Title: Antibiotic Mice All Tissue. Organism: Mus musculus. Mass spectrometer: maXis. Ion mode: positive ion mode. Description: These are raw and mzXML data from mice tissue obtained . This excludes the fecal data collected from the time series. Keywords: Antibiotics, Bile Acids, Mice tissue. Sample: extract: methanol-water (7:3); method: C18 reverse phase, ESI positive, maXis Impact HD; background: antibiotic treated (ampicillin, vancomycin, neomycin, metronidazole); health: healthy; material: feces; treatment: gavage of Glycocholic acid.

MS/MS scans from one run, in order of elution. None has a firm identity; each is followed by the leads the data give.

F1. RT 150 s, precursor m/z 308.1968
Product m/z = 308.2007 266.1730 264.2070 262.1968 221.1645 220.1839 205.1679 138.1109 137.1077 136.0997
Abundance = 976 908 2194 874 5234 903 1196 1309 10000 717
label = - - [C15H26N3O+ (loss of CO2)] - [C13H21N2O+ (loss of C3H5NO2)] - - - [C8H13N2+] -
Likely formula C16H25N3O3 ([M+H]+, ion C16H26N3O3+). A better scan would help confirm this. Estimated probability 0.80.

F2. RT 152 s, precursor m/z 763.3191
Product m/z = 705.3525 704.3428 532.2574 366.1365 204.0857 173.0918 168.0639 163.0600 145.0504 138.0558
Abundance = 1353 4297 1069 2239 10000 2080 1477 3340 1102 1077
By mass alone: 173.0918 C7H13N2O3+. Formula: undetermined. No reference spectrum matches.

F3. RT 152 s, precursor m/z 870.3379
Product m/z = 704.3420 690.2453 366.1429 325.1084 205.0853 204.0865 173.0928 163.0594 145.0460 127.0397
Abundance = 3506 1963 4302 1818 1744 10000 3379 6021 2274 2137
label = [C37H52O13+•] [C26H44NO20+] - [C22H15NO2+•] [C12H13O3+] [C8H14NO5+] - [C6H11O5+] - [C6H7O3+]
Ion formula probably C40H56NO20+. Estimated probability 0.52.

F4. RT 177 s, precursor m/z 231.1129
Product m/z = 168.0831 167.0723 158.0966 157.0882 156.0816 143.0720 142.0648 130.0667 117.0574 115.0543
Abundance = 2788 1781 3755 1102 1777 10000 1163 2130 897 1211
label = - [C12H9N+•] [C11H12N+ (loss of C2H3NO2)] [C11H11N+•] - [C10H9N+•] [C10H8N+ (loss of C3H7NO2)] - - [C9H7+]
[M+H]+ of C13H14N2O2, probably Tetrahydroharman-3-carboxylic acid, CC1NC(C(=O)O)Cc2c1[nH]c1ccccc21. Estimated probability 0.70.
Candidates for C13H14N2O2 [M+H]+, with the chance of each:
- 0.70 Tetrahydroharman-3-carboxylic acid, CC1NC(C(=O)O)Cc2c1[nH]c1ccccc21
- 0.04 CC1c2c([nH]c3ccccc23)CNC1C(=O)O
- 0.26 none of these

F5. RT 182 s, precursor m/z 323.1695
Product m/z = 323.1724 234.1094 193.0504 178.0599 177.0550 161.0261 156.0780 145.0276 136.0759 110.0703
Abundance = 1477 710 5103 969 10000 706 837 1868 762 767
By mass alone: 136.0759 C8H10NO+, 110.0703 C5H8N3+. Formula: undetermined. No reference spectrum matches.

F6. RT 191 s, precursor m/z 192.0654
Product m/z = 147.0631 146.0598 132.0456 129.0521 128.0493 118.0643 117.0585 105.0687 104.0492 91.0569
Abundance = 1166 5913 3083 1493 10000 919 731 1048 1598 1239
label = - [C9H8NO+ (loss of CH2O2)] - - [C9H6N+ (loss of CH2O2 + H2O)] [C8H8N+ (loss of C2H2O3)] - [C8H9+ (loss of C2HNO3)] [C7H6N+ (loss of C3H4O3)] -
Tentatively (2-oxo-2,3-dihydro-1H-indol-3-yl)acetic acid, O=C(O)CC1C(O)=Nc2ccccc21 (C10H9NO3, [M+H]+). The call may need more than this one scan. Estimated probability 0.52.
Candidates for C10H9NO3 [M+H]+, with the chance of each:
- 0.52 (2-oxo-2,3-dihydro-1H-indol-3-yl)acetic acid, O=C(O)CC1C(O)=Nc2ccccc21
- 0.48 none of these

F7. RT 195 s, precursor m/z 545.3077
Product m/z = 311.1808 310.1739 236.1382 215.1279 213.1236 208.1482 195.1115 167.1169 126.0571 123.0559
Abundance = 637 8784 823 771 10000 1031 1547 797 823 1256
label = [C13H23N6O3+] - [C12H18N3O2+] - [C10H17N2O3+] - - [C9H15N2O+] - [C6H7N2O+]
Likely formula C27H40N6O6 ([M+H]+, ion C27H41N6O6+). Estimated probability 0.75.

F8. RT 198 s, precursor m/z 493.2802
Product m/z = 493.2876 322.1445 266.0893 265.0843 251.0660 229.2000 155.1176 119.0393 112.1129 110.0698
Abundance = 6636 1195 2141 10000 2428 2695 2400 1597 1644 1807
By mass alone: 155.1176 C8H15N2O+. Formula: undetermined. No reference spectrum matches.

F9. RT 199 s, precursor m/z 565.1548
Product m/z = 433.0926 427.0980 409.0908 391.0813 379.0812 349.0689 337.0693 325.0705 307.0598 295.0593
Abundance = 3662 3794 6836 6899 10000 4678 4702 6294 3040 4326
Composition C26H29O14+; not identified further.

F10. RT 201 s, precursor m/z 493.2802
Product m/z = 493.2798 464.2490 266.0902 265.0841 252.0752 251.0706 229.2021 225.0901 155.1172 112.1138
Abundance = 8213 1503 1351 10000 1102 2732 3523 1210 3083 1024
label = [precursor] - - - - [C16H11O3+] [C11H25N4O+] [C15H13O2+] [C8H15N2O+] -
Tentatively O=C1CC2NCCCNCCCCN(CCCN1)C(=O)C1c3c(cccc32)OC1c1ccc(O)cc1 or a related isomer (C28H36N4O4, [M+H]+). Estimated probability 0.51.
Candidates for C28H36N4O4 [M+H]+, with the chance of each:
- 0.27 O=C1C2c3cc(ccc3OC2c2ccc(O)cc2)C2CC(O)=NCCCN1CCCCNCCCN2
- 0.15 O=C1CC2NCCCNCCCCN(CCCN1)C(=O)C=Cc1ccc(O)c(c1)Oc1ccc2cc1
- 0.14 O=C1CC2NCCCNCCCCN(CCCN1)C(=O)C1c3c(cccc32)OC1c1ccc(O)cc1
- 0.44 none of these

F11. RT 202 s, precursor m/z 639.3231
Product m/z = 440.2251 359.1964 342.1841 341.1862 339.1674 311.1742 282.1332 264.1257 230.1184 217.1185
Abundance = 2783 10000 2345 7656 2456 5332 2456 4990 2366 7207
label = - [C20H27N2O4+] [C24H24NO+] [C20H25N2O3+] - [C19H23N2O2+] [C14H20NO5+] [C17H16N2O+•] - [C9H17N2O4+]
Likely formula C30H46N4O11 ([M+H]+, ion C30H47N4O11+). Estimated probability 0.89.
Candidates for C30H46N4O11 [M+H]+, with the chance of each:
- 0.12 CC(C)CC(NC(=O)C(Cc1ccccc1)NCC(=O)C(O)C(O)C(O)CO)C(=O)NC(C(=O)N1CCCC1C(=O)O)C(C)O (in silico)
- 0.88 none of these

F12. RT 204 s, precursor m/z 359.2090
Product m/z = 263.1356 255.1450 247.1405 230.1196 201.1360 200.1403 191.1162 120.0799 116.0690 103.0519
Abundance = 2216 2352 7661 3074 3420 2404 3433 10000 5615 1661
By mass alone: 120.0799 C8H10N+. Formula: undetermined. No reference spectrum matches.

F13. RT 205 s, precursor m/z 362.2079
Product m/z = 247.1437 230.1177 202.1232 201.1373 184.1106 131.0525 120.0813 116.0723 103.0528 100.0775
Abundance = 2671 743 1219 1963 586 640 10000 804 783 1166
label = [C14H19N2O2+] [C14H16NO2+] [C13H16NO+] [C13H17N2+] - - [C8H10N+] - - -
Tentatively Val-Phe-Pro, CC(C)C(N)C(=O)NC(Cc1ccccc1)C(=O)N1CCCC1C(=O)O or a related isomer (C19H27N3O4, [M+H]+). Class: Carboxylic acids and derivatives. Estimated probability 0.52.
Candidates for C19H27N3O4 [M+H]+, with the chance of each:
- 0.07 Val-Phe-Pro, CC(C)C(N)C(=O)NC(Cc1ccccc1)C(=O)N1CCCC1C(=O)O
- 0.05 Phe-Val-Pro, CC(C)C(NC(=O)C(N)Cc1ccccc1)C(=O)N1CCCC1C(=O)O
- 0.88 none of these

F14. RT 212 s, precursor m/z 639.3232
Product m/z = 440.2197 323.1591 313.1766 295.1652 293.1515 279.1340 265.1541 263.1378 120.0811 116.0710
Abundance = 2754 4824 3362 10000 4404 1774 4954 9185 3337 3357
label = [C26H32O6+•] [C16H23N2O5+] [C15H25N2O5+] [C15H23N2O4+] - [C14H19N2O4+] [C14H21N2O3+] [C14H19N2O3+] [C8H10N+] [C5H10NO2+]
Likely formula C30H46N4O11 ([M+H]+, ion C30H47N4O11+). Estimated probability 0.71.
Candidates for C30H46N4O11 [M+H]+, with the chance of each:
- 0.11 CC(C)CC(NC(=O)C(NCC(=O)C(O)C(O)C(O)CO)C(C)O)C(=O)NC(Cc1ccccc1)C(=O)N1CCCC1C(=O)O (in silico)
- 0.06 CCC(C)C(NC(=O)C(NCC(=O)C(O)C(O)C(O)CO)C(C)O)C(=O)NC(Cc1ccccc1)C(=O)N1CCCC1C(=O)O (in silico)
- 0.83 none of these

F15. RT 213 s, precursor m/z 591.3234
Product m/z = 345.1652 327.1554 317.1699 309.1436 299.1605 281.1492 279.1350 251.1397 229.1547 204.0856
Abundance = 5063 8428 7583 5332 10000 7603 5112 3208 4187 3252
label = [C15H25N2O7+] [C15H23N2O6+] [C14H25N2O6+] [C15H21N2O5+] [C14H23N2O5+] [C14H21N2O4+] [C17H17N3O+•] [C13H19N2O3+] [C11H21N2O3+] [C8H14NO5+]
Likely formula C26H46N4O11 ([M+H]+, ion C26H47N4O11+). Estimated probability 0.74.
